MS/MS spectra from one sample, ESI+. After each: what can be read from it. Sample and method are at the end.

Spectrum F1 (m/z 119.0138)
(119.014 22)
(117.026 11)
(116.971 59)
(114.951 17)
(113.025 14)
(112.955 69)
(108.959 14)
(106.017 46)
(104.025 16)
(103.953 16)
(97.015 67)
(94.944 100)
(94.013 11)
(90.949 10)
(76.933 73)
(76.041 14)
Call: Reads as inorganic or metal-containing ion. Eluted at 615 s.

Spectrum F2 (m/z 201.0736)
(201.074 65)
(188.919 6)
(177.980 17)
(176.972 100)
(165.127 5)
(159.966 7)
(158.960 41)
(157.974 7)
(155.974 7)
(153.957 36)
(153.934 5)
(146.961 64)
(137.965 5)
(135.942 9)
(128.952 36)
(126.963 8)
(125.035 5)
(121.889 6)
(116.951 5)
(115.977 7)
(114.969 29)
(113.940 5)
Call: Reads as inorganic or metal-containing ion. Eluted at 625 s.

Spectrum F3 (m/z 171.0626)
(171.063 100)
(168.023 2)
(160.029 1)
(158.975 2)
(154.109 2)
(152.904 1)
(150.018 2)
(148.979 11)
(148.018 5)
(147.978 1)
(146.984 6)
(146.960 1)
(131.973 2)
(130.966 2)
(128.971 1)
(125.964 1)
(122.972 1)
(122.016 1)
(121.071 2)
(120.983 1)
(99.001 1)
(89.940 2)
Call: Formula: undetermined. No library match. Eluted at 637 s.

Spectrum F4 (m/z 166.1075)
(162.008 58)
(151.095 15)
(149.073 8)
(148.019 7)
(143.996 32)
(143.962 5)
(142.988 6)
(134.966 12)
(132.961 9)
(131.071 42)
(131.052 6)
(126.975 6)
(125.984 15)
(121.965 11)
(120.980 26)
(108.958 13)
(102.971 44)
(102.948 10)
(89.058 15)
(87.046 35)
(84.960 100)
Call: Best ion formula, uncertain: C6H16NO4+. The call may need more than this one scan. Much of the strong signal is not assigned to this ion. Eluted at 646 s.

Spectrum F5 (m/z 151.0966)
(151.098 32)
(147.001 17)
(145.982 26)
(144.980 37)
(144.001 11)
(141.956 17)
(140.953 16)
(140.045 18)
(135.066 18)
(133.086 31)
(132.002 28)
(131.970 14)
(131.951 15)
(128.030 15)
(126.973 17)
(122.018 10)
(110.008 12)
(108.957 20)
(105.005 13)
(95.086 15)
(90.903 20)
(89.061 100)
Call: Likely formula C6H14O4 ([M+H]+, ion C6H15O4+). Much of the strong signal is not assigned to this ion. Eluted at 650 s.

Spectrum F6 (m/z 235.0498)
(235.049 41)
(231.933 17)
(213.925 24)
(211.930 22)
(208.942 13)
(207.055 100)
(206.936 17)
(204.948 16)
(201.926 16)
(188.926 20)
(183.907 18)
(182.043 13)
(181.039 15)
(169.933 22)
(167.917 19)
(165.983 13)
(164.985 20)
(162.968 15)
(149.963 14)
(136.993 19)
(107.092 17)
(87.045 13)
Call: Neutral losses: CO to 207.055. By mass alone: 87.045 C4H7O2+. Formula: undetermined. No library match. Eluted at 653 s.

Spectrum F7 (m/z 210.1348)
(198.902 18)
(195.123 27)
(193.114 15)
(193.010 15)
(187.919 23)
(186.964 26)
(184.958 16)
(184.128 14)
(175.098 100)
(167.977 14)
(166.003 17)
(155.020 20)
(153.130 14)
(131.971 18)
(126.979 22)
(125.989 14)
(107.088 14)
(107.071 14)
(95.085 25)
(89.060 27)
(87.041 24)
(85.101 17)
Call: Neutral losses: H2O + NH3 to 175.098. By mass alone: 89.060 C4H9O2+, 85.101 C6H13+. Possible markers: 89.060 (polyethylene glycol unit). Formula: undetermined. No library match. Eluted at 654 s.

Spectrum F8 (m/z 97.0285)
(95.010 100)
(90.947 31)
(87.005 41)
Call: Likely formula C5H4O2 ([M+H]+, ion C5H5O2+). Eluted at 666 s.

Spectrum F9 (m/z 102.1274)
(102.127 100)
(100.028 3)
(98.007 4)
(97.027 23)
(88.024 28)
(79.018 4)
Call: Best ion formula, uncertain: C6H16N+. A better scan would help confirm this. Eluted at 678 s.

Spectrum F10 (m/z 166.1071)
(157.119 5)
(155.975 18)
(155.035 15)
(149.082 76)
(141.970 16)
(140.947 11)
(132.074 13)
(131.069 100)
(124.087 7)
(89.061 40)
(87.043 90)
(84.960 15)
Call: Best ion formula, uncertain: C6H16NO4+. The call may need more than this one scan. Eluted at 683 s.

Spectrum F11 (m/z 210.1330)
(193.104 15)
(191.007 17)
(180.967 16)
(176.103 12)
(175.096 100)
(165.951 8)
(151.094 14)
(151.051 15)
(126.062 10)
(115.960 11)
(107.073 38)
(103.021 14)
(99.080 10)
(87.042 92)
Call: Best ion formula, uncertain: C8H20NO5+. The call may need more than this one scan. Eluted at 685 s.

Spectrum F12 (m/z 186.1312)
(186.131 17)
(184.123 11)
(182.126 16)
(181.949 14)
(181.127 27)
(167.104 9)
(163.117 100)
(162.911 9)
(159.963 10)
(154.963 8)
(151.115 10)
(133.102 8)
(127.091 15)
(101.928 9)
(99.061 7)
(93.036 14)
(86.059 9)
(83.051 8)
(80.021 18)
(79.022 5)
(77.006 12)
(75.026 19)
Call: Formula: undetermined. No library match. Eluted at 689 s.

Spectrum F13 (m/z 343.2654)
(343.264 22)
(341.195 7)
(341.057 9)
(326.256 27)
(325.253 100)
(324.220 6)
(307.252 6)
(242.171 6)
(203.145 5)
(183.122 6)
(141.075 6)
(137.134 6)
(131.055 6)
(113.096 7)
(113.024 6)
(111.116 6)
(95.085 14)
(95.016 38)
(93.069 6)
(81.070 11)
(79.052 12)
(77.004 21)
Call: Neutral losses: H2O to 325.253. By mass alone: 113.096 C7H13O+, 113.024 C5H5O3+, 111.116 C8H15+, 95.085 C7H11+, 81.070 C6H9+. Formula: undetermined. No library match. Eluted at 698 s.

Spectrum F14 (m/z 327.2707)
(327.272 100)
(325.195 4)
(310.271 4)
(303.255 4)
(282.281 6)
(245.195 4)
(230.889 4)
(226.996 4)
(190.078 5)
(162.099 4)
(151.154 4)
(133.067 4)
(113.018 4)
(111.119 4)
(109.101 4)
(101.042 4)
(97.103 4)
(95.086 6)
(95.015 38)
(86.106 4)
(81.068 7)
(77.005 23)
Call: By mass alone: 109.101 C8H13+, 95.086 C7H11+. Formula: undetermined. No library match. Eluted at 709 s.

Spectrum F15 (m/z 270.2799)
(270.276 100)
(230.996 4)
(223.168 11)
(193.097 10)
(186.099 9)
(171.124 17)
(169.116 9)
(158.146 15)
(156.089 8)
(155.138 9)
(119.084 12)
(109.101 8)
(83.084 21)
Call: By mass alone: 83.084 C6H11+. Formula: undetermined. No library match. Eluted at 722 s.

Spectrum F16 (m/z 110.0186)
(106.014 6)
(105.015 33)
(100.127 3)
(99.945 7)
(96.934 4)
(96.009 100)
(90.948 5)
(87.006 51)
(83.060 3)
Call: Probably not a sample metabolite as such: magnesium adduct ion, MgC2H7O2Na+. A better scan would help confirm this. Eluted at 746 s.

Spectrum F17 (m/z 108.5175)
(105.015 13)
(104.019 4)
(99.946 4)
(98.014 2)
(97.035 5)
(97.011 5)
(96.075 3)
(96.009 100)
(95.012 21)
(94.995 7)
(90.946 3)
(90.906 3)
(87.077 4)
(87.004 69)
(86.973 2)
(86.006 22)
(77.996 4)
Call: Formula: undetermined. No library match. Eluted at 762 s.

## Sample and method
Mass spectrometer: maXis
Run type: blank
Data set: AMG 500 09202016
Repository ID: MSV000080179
